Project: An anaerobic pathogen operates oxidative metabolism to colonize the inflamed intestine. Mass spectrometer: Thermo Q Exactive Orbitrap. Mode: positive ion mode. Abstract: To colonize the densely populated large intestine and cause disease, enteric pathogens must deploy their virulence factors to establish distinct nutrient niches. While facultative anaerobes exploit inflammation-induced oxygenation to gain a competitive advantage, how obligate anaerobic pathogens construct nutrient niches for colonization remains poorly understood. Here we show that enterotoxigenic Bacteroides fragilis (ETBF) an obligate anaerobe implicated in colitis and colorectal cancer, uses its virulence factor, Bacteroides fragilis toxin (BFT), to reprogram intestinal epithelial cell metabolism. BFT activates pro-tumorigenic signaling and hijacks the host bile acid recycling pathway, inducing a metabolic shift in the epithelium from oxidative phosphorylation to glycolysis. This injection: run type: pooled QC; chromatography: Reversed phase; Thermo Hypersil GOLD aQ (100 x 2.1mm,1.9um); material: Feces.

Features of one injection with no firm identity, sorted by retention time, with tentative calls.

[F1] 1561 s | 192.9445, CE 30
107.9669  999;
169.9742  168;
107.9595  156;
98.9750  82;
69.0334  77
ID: Likely inorganic or metal-containing ion. Confidence 0.80.

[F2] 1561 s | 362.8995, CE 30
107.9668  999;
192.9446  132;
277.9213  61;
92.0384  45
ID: Reads as salt cluster ion (N4O12Na5+). Confidence 0.97.

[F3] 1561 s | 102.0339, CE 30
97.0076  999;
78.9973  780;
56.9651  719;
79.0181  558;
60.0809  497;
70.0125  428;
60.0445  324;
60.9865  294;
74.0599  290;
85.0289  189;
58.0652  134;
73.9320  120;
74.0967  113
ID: No confident formula. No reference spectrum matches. The spectrum may be mixed.

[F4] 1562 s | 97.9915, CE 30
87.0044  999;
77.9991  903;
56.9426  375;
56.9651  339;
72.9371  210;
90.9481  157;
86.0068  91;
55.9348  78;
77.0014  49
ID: Reads as magnesium adduct ion (MgC2H4NS+). Confidence 0.91. The spectrum may be mixed.

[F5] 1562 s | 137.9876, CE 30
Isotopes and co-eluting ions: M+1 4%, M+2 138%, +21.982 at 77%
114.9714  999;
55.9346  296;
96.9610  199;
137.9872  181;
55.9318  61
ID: Likely inorganic or metal-containing ion. Confidence 0.80.

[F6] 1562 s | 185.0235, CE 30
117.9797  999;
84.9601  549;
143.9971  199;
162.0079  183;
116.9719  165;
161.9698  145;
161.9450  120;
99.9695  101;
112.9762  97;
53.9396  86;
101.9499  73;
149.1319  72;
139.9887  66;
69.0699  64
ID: Likely inorganic or metal-containing ion. Confidence 0.80. The spectrum may be mixed.

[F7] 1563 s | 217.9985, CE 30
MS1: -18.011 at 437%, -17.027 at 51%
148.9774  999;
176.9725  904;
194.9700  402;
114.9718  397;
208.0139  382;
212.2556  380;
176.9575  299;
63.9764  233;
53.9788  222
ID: Likely inorganic or metal-containing ion. Confidence 0.80.

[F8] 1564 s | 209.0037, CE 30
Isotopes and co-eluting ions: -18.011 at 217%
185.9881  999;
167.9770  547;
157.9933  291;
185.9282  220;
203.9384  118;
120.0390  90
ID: Likely inorganic or metal-containing ion. Confidence 0.80.
